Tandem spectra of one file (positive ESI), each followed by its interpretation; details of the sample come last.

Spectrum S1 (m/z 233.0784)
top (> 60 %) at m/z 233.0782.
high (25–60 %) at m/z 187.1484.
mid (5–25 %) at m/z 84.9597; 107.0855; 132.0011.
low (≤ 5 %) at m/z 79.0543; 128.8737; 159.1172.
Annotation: The ion is C11H14NaO4+. A better scan would help confirm this. Observed at 3.4 min.

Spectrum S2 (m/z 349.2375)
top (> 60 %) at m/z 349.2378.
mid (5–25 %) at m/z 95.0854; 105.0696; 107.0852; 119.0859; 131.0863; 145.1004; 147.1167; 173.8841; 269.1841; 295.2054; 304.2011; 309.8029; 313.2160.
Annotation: Fragments: 147.1167 C11H15+, 105.0696 C8H9+. Tentatively CC(=O)C1(O)CCC2C3CCC4CC(O)CCC4(C)C3C(=O)CC21C or a related isomer (C21H32O4, [M+H]+). Observed at 3.3 min.
Structure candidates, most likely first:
- Alfadolone, CC12CC(=O)C3C(CCC4CC(O)CCC43C)C1CCC2C(=O)CO as [M+H]+, p=0.30
- CC12CCC(O)CC1CCC1C2C(O)CC2(C)C1CCC2(O)C(=O)CO as [M+H-H2O]+, p=0.15
- CC(=O)C1(O)CCC2C3CCC4CC(O)CCC4(C)C3C(=O)CC21C as [M+H]+, p=0.14
- CC(=O)C1CCC2C3CCC4CC(O)C(O)CC4(C)C3C(=O)CC12C as [M+H]+, p=0.06
- CC(O)C1CCC2C3=CC(=O)C4CC(O)C(O)CC4(C)C3CCC21C as [M+H]+, p=0.05
- none of these, p=0.30

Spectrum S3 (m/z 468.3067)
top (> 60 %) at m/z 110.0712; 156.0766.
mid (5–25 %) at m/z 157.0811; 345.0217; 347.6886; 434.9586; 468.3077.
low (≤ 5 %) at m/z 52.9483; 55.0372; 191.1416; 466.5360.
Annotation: The ion is C24H42N3O6+. Class: Carboxylic acids and derivatives. A better scan would help confirm this. Observed at 3.6 min.

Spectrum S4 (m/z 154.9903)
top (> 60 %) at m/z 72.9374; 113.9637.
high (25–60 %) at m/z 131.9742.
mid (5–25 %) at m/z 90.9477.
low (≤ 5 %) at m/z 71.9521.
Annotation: Likely inorganic or metal-containing ion. Observed at 3.1 min.

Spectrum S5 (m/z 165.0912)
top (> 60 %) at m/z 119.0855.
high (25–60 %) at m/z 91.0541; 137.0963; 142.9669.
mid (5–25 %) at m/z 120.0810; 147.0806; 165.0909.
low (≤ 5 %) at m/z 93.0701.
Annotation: Mass differences fit CO to 137.0963, CH2O2 to 119.0855. Small ions: 137.0963 C9H13O+, 119.0855 C9H11+, 91.0541 C7H7+. Observed at 2.7 min.

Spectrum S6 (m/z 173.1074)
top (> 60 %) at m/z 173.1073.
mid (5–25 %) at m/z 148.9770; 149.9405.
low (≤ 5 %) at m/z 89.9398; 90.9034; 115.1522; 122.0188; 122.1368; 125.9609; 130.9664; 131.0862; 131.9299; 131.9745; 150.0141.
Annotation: Likely inorganic or metal-containing ion. Observed at 3.3 min.

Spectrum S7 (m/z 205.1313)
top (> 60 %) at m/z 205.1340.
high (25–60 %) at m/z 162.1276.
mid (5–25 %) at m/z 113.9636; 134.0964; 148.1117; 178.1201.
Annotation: Best ion formula, uncertain: C10H18N2NaO+. A better scan would help confirm this. Observed at 3.3 min.

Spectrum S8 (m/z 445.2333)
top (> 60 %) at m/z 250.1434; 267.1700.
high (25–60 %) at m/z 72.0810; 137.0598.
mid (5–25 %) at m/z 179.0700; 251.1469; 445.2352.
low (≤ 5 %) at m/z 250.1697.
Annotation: Peaks explained: 267.1700 C14H23N2O3+, 250.1434 C14H20NO3+, 179.0700 C10H11O3+, 137.0598 C8H9O2+, 72.0810 C4H10N+. Tentatively JBIR-94, COc1cc(CCC(=O)NCCCCNC(=O)CCc2ccc(O)c(OC)c2)ccc1O (C24H32N2O6, [M+H]+). Class: Phenols. Observed at 3.4 min.
Structure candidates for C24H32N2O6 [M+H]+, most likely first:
- JBIR-94, COc1cc(CCC(=O)NCCCCNC(=O)CCc2ccc(O)c(OC)c2)ccc1O, p=0.70
- none of these, p=0.30

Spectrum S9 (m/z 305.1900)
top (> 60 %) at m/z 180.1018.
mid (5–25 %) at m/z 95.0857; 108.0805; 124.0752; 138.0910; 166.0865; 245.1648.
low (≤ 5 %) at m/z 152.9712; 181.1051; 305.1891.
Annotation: Small ions: 95.0857 C7H11+. Observed at 3.4 min.

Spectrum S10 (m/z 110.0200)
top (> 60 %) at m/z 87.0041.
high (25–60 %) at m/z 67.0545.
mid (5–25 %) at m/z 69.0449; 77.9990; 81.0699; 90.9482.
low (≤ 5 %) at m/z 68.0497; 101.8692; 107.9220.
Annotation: Likely magnesium adduct ion: MgC2H4N3O+. A better scan would help confirm this. Observed at 3.3 min.

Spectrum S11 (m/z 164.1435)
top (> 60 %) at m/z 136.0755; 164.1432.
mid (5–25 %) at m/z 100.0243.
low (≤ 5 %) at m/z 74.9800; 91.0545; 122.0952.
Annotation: The ion is C11H18N+. Observed at 3.5 min.

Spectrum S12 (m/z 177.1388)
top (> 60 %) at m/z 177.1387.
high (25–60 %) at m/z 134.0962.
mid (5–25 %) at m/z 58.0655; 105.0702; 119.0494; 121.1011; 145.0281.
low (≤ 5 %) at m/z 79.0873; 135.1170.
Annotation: Peaks explained: 134.0962 C9H12N+, 105.0702 C8H9+. Ion C11H17N2+, likely [M+H]+ of C11H16N2; structure open. Observed at 3.5 min.

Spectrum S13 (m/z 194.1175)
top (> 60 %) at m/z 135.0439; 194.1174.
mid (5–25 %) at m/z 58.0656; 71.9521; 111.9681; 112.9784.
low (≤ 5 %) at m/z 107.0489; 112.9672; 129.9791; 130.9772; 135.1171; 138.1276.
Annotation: Ion C11H16NO2+, likely [M]+ of C11H16NO2; structure open. Observed at 3.0 min.
Structure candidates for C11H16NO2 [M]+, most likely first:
- (4-carboxyphenyl)methyl-trimethylazanium, C[N+](C)(C)Cc1ccc(C(=O)O)cc1, p=0.48
- (3-carboxyphenyl)methyl-trimethylazanium, C[N+](C)(C)Cc1cccc(C(=O)O)c1, p=0.03
- none of these, p=0.49

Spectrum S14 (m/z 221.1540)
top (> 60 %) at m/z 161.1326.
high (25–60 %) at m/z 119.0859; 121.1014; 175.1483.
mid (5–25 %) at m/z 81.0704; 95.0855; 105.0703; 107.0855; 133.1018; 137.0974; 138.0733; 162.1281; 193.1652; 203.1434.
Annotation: The ion is C14H21O2+. A better scan would help confirm this. Observed at 3.0 min.

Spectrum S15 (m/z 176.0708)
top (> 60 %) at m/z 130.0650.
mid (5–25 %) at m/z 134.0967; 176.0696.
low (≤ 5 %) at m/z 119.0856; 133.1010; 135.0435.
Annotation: Ion C10H10NO2+, likely [M+H]+ of C10H9NO2; structure open. A better scan would help confirm this. Observed at 3.2 min.
Structure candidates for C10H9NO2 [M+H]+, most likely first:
- Indole-3-acetic acid, O=C(O)Cc1c[nH]c2ccccc12, p=0.26
- 2-(1H-cyclopenta[b]pyridin-7-yl)acetic acid, O=C(O)Cc1ccc2ccc[nH]c1-2, p=0.03
- none of these, p=0.71

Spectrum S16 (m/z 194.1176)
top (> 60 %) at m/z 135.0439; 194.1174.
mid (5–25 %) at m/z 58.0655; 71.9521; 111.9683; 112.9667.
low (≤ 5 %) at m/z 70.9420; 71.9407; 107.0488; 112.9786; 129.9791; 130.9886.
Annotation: Ion C11H16NO2+, likely [M]+ of C11H16NO2; structure open. Observed at 3.3 min.
Structure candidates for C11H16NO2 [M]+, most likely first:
- (4-carboxyphenyl)methyl-trimethylazanium, C[N+](C)(C)Cc1ccc(C(=O)O)cc1, p=0.48
- (3-carboxyphenyl)methyl-trimethylazanium, C[N+](C)(C)Cc1cccc(C(=O)O)c1, p=0.03
- none of these, p=0.49

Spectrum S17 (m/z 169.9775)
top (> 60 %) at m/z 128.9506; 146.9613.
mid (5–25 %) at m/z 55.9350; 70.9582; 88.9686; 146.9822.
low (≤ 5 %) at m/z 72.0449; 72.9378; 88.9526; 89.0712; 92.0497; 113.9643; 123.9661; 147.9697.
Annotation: Likely inorganic or metal-containing ion. Observed at 3.1 min.

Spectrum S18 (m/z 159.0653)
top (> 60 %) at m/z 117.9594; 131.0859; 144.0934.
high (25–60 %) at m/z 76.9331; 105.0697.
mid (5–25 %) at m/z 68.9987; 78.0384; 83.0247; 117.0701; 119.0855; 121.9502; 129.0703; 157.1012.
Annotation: Likely inorganic or metal-containing ion. A better scan would help confirm this. Observed at 2.9 min.

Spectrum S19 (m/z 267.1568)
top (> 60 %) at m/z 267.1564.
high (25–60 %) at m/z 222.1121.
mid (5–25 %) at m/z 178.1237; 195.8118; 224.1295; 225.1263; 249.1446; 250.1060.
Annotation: Best ion formula, uncertain: C13H24NaO4+. Observed at 2.9 min.

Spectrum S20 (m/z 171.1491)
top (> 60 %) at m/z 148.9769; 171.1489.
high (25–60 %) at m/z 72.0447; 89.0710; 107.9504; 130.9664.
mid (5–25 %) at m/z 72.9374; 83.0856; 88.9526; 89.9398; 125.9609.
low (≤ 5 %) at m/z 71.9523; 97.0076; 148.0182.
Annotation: Assigned ions: 89.0710 C3H9N2O+, 83.0856 C6H11+, 72.0447 C3H6NO+. Best ion formula, uncertain: C9H19N2O+. Some main peaks are unassigned, so the spectrum may be mixed. Observed at 3.6 min.

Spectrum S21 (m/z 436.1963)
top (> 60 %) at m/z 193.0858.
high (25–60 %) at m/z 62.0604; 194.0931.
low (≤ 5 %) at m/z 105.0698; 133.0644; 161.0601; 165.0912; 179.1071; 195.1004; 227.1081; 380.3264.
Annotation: Candidate ion formulas, none certain: C22H30NO8+ (score 0.85, explains 80%). Under C22H30NO8+: peaks explained: 193.0858 C11H13O3+, 165.0912 C10H13O2+, 133.0644 C9H9O+. Observed at 3.4 min.

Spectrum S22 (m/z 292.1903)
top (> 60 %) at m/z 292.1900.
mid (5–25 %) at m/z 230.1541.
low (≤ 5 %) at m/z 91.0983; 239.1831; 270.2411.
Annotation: Ion C17H26NO3+, likely [M+H]+ of C17H25NO3; structure open. Observed at 3.2 min.

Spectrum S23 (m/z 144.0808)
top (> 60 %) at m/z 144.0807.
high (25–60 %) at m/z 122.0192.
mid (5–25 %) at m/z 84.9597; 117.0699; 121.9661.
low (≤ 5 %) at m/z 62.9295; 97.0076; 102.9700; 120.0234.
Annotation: The ion is C10H10N+. Possibly formed in the source. Observed at 3.2 min.

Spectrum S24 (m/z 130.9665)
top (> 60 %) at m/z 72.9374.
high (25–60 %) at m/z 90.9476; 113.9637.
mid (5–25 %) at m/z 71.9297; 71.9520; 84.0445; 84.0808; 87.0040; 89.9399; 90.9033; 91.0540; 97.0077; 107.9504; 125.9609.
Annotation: Likely inorganic or metal-containing ion. Observed at 3.1 min.

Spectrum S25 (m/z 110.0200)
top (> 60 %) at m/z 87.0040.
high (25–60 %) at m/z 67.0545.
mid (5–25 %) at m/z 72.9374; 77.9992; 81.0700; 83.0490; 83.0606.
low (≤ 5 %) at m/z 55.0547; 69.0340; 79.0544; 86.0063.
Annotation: Likely magnesium adduct ion: MgC2H4N3O+. A better scan would help confirm this. Observed at 2.8 min.

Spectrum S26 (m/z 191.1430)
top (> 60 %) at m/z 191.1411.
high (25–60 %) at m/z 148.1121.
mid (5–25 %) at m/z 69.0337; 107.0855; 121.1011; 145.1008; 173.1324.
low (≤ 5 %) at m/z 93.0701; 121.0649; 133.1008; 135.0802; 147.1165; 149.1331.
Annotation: Mass differences fit H2O to 173.1324, C2H6O to 145.1008, C4H8 to 135.0802. Small ions: 173.1324 C13H17+, 148.1121 C10H14N+, 107.0855 C8H11+. Observed at 3.5 min.

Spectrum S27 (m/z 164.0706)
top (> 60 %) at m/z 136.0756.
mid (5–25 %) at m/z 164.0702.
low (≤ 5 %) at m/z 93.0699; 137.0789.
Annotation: The ion is C9H10NO2+. A better scan would help confirm this. Observed at 3.4 min.
Structure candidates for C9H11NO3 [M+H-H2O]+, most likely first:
- Tyrosine, NC(Cc1ccc(O)cc1)C(=O)O, p=0.27
- none of these, p=0.73

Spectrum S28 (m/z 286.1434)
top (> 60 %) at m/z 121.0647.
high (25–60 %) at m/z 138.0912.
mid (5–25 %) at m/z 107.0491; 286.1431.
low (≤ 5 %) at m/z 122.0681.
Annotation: Main product ions: 138.0912 C8H12NO+, 121.0647 C8H9O+, 107.0491 C7H7O+. Likely 3-(4-hydroxyphenyl)-N-[2-(4-hydroxyphenyl)ethyl]propanamide, O=C(CCc1ccc(O)cc1)NCCc1ccc(O)cc1 (C17H19NO3, [M+H]+). Class: Phenols. Observed at 3.3 min.
Structure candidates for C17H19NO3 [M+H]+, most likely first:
- 3-(4-hydroxyphenyl)-N-[2-(4-hydroxyphenyl)ethyl]propanamide, O=C(CCc1ccc(O)cc1)NCCc1ccc(O)cc1, p=0.72
- none of these, p=0.28

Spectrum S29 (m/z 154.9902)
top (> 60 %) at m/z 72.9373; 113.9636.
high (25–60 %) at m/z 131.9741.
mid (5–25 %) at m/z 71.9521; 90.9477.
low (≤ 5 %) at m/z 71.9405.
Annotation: Likely inorganic or metal-containing ion. Observed at 3.5 min.

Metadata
Sample origin: Rattus
Acquired on: Q Exactive
Preparation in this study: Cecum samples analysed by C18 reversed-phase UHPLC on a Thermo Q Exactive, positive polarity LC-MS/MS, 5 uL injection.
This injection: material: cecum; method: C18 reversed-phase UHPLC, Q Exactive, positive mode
Title: SEED - Rat Cecum
MassIVE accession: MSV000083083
